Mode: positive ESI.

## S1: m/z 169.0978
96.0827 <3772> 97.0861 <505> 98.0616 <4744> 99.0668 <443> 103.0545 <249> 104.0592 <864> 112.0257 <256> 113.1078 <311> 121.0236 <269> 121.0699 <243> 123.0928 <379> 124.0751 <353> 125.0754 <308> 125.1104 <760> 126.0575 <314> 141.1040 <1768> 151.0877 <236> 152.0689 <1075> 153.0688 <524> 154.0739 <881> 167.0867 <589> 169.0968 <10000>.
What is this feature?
Ion formula C8H13N2O2+; adduct and structure open. This scan alone may not settle the call. RT = 187 s

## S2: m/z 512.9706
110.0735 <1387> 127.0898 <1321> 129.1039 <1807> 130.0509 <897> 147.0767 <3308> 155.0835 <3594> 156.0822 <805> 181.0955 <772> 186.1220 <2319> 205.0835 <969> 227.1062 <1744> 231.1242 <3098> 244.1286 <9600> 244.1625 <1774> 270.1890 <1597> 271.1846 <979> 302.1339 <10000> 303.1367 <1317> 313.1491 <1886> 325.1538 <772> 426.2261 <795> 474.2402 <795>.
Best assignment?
Fragments with one fitting formula: 156.0822 C11H10N+, 147.0767 C5H11N2O3+, 130.0509 C5H8NO3+. No confident formula. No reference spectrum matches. RT = 190 s

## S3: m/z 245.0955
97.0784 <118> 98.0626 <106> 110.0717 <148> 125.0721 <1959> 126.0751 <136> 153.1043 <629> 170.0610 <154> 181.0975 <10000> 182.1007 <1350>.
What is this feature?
Tentatively Cyclo(L-Pro-OMet), C[S+]([O-])CCC1NC(=O)C2CCCN2C1=O or a related isomer (C10H16N2O3S, [M+H]+). Likely class: Carboxylic acids and derivatives. RT = 177 s.
Candidates for C10H16N2O3S [M+H]+, with the chance of each: Cyclo(L-Pro-OMet), C[S+]([O-])CCC1NC(=O)C2CCCN2C1=O, p=0.63; not listed, p=0.37
Peak formulas, by exact mass: 125.0721 C6H9N2O+; 181.0975 C9H13N2O2+

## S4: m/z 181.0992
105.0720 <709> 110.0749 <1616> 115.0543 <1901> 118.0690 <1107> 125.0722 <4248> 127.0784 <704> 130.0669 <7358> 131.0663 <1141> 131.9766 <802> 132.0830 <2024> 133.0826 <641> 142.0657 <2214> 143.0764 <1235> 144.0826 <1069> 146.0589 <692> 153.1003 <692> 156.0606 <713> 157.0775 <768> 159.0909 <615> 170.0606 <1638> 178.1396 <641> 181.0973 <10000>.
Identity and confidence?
Fragments with one fitting formula: 125.0722 C6H9N2O+, 115.0543 C9H7+. No confident formula. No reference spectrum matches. RT = 177 s

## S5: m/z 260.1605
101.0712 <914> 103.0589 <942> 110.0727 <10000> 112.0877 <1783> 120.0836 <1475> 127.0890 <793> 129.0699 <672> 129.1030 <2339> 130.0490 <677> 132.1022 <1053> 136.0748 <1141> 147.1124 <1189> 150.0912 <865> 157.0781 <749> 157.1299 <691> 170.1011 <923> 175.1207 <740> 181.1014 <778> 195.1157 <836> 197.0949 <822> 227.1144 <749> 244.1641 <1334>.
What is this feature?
Ion formula probably C11H22N3O4+. This spectrum alone may not be enough to confirm it. RT = 180 s.
Peak formulas, by exact mass: 101.0712 C4H9N2O+; 112.0877 C5H10N3+; 129.0699 C10H9+; 129.1030 C6H13N2O+; 132.1022 C6H14NO2+; 147.1124 C6H15N2O2+; 150.0912 C9H12NO+

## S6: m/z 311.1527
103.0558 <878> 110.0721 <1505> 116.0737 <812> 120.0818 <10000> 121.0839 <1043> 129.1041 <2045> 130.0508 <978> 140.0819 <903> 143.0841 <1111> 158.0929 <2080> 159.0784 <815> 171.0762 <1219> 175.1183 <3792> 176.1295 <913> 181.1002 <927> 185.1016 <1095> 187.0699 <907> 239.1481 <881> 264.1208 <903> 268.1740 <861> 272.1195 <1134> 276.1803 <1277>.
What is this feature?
Fragments with one fitting formula: 140.0819 C6H10N3O+, 120.0818 C8H10N+. No confident formula. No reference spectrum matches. RT = 181 s

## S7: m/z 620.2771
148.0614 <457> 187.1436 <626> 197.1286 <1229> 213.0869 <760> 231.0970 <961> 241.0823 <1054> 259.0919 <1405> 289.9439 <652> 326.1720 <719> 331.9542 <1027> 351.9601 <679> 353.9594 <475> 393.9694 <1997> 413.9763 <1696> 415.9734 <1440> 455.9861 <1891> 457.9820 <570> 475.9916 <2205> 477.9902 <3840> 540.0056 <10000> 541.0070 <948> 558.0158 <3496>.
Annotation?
Ion formula C25H42N5O13+; adduct and structure open. This scan alone may not settle the call. Some main peaks are unassigned, so the spectrum may be mixed. RT = 173 s

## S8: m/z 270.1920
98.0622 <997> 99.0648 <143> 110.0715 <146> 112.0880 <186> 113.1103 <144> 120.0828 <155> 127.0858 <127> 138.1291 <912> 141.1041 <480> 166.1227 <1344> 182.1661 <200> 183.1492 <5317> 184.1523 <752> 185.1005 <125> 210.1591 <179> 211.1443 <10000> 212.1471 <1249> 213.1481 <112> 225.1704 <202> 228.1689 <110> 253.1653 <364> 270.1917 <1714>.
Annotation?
Tentatively cyclo(L-Leu-Arg), CC(C)CC1NC(=O)C(CCCNC(=N)N)NC1=O or a related isomer (C12H23N5O2, [M+H]+). Likely class: Carboxylic acids and derivatives. RT = 184 s.
Candidates for C12H23N5O2 [M+H]+, with the chance of each: cyclo(L-Leu-Arg), CC(C)CC1NC(=O)C(CCCNC(=N)N)NC1=O, p=0.36; CCC(C)C1NC(=O)C(CCCNC(=N)N)NC1=O (in silico), p=0.08; not listed, p=0.56
Peak formulas, by exact mass: 138.1291 C9H16N+; 166.1227 C10H16NO+; 183.1492 C10H19N2O+; 211.1443 C11H19N2O2+; 270.1917 precursor

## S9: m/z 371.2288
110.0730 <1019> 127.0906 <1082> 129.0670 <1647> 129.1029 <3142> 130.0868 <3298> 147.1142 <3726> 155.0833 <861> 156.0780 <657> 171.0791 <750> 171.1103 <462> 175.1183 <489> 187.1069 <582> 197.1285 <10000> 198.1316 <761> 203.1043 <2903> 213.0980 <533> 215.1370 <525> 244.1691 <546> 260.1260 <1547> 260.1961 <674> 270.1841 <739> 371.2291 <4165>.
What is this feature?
Ion C17H31N4O5+, likely [M+H]+ of C17H30N4O5; structure open. RT = 173 s.
Candidates for C17H30N4O5 [M+H]+, with the chance of each: Pyroglutamylisoleucyllysine, CCC(C)C(NC(=O)C1CCC(=O)N1)C(=O)NC(CCCCN)C(=O)O, p=0.11; PyroGlu-Leu-Lys, CC(C)CC(NC(=O)C1CCC(=O)N1)C(=O)NC(CCCCN)C(=O)O, p=0.11; not listed, p=0.78
Peak formulas, by exact mass: 129.0670 C5H9N2O2+; 129.1029 C6H13N2O+; 130.0868 C6H12NO2+; 147.1142 C6H15N2O2+; 156.0780 C6H10N3O2+; 197.1285 C10H17N2O2+; 203.1043 C8H15N2O4+; 213.0980 C8H13N4O3+; 260.1260 C10H18N3O5+; 371.2291 precursor

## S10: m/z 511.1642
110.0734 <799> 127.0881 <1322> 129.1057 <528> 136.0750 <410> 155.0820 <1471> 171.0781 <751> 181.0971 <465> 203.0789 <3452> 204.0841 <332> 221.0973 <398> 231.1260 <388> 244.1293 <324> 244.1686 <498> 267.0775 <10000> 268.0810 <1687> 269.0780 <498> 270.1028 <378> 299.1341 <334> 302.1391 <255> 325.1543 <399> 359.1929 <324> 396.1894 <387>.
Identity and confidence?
Ion formula probably C20H32N4NaO6S2+. Likely class: Carboxylic acids and derivatives. RT = 180 s.
Peak formulas, by exact mass: 127.0881 C6H11N2O+; 155.0820 C7H11N2O2+; 181.0971 C9H13N2O2+; 244.1686 C14H23NNaO+

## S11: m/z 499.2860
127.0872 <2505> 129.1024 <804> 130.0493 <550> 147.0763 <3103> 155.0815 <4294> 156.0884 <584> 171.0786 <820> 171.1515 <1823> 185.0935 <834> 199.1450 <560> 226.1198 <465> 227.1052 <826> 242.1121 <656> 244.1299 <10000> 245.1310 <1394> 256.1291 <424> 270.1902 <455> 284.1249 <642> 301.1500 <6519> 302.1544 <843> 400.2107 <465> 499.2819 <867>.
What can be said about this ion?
Ion C22H39N6O7+, likely [M+H]+ of C22H38N6O7; structure open. Likely class: Polypeptides. RT = 188 s.
Candidates for C22H38N6O7 [M+H]+, with the chance of each: CC(C)C(N)C(=O)NC(C(=O)NCC(=O)N1CCCC1C(=O)NC(CCC(N)=O)C(=O)O)C(C)C (in silico), p=0.17; not listed, p=0.83
Peak formulas, by exact mass: 127.0872 C6H11N2O+; 129.1024 C6H13N2O+; 147.0763 C5H11N2O3+; 155.0815 C7H11N2O2+; 156.0884 C5H10N5O+; 185.0935 C8H13N2O3+; 199.1450 C10H19N2O2+; 226.1198 C10H16N3O3+; 227.1052 C11H11N6+; 244.1299 C10H18N3O4+; 284.1249 C12H18N3O5+; 301.1500 C12H21N4O5+; 400.2107 C18H30N3O7+

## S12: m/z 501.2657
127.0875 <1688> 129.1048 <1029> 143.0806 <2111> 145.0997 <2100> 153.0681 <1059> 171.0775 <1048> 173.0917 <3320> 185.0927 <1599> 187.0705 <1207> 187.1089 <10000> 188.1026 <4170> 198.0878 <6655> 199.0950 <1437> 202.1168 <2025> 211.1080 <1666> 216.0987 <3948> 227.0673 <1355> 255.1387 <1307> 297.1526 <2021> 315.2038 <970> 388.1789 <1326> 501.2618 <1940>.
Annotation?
Ion formula probably C21H37N6O8+. RT = 173 s.
Peak formulas, by exact mass: 127.0875 C6H11N2O+; 171.0775 C7H11N2O3+; 185.0927 C8H13N2O3+; 187.0705 C5H9N5O3+•; 187.1089 C8H15N2O3+; 198.0878 C8H12N3O3+; 199.0950 C6H11N6O2+; 211.1080 C10H15N2O3+; 216.0987 C8H14N3O4+; 255.1387 C17H19O2+; 297.1526 C8H21N6O6+; 315.2038 C14H27N4O4+

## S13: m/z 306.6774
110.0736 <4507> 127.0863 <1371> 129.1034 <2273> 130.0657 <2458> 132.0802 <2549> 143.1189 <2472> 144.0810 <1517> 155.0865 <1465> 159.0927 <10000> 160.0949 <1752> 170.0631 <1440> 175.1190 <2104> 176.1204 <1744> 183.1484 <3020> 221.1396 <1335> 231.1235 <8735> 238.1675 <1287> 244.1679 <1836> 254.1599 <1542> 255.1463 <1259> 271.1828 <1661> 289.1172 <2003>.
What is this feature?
No confident formula. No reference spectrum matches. RT = 189 s

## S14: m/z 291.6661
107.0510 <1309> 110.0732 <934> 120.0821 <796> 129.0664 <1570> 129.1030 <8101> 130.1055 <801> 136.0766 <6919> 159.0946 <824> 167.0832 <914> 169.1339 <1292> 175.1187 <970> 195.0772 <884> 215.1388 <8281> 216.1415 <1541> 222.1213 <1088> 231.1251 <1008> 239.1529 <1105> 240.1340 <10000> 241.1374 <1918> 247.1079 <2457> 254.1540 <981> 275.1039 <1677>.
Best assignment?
No confident formula. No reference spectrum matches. RT = 184 s

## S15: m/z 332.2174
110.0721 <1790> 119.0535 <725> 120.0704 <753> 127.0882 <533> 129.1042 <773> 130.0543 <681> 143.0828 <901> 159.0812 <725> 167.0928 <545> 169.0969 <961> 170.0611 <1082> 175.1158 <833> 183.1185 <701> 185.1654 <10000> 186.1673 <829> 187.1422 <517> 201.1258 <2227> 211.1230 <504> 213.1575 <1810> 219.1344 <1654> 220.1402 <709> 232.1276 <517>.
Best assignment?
Ion formula probably C15H30N3O5+. RT = 184 s.
Candidates for C15H29N3O5 [M+H]+, with the chance of each: Leu-Val-Thr, CC(C)CC(N)C(=O)NC(C(=O)NC(C(=O)O)C(C)O)C(C)C, p=0.19; Ile-Val-Thr, CCC(C)C(N)C(=O)NC(C(=O)NC(C(=O)O)C(C)O)C(C)C, p=0.06; Val-Ile-Thr, CCC(C)C(NC(=O)C(N)C(C)C)C(=O)NC(C(=O)O)C(C)O, p=0.05; CCCC(NC(=O)C(N)CC(C)C)C(=O)NC(C(=O)O)C(C)O (in silico), p=0.03; Val-Leu-Thr, CC(C)CC(NC(=O)C(N)C(C)C)C(=O)NC(C(=O)O)C(C)O, p=0.03; not listed, p=0.64
Peak formulas, by exact mass: 110.0721 C5H8N3+; 143.0828 C6H11N2O2+; 159.0812 C11H11O+; 167.0928 C6H15O5+; 169.0969 C8H13N2O2+; 170.0611 C11H8NO+; 183.1185 C14H15+; 185.1654 C10H21N2O+; 201.1258 C12H15N3+•; 219.1344 C9H19N2O4+

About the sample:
Organism or sample type: Cutibacterium acnes
Mass spectrometer: maXis
Treatment: monoculture
Strain: KPA171202
Method: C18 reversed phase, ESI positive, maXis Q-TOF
Medium: BHI liquid medium
Setting: anaerobic culture
Material: culture supernatant XAD16 extract
Project: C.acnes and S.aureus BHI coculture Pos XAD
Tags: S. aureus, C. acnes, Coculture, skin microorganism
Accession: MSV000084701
